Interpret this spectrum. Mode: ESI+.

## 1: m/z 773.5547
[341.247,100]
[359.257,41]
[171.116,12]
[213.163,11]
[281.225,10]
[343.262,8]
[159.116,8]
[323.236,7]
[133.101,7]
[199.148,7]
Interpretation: Low-mass fragments fit 171.116 C13H15+, 159.116 C12H15+, 133.101 C10H13+. tR 346 s.

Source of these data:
Species: Mus musculus
Instrument: Q Exactive
Extract: 70% methanol
Material: cecum
Study: BAAT knockout mouse metabolome
